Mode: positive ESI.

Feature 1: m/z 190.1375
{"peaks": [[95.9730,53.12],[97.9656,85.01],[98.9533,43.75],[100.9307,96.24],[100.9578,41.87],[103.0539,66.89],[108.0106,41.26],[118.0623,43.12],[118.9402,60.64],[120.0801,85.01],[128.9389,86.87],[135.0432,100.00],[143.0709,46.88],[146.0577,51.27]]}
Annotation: No confident match or formula. RT = 4.0 min

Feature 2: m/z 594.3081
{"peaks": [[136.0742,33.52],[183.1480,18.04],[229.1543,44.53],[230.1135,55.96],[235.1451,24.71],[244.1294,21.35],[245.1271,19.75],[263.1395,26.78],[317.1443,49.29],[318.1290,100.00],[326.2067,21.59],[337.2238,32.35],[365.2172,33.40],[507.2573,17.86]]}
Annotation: Not annotated. RT = 5.6 min

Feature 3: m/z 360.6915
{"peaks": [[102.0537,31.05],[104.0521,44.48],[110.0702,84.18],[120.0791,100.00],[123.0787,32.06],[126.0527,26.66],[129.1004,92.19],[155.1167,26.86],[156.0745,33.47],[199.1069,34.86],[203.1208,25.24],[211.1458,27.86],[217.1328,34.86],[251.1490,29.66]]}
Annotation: Small ions: 102.0537 C4H8NO2+. RT = 4.4 min

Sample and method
Species: Photorhabdus
Mass spectrometer: impact
Preparation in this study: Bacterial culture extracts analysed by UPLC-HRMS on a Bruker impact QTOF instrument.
Project: Xenorhabdus Photorhabdus GoetheUni
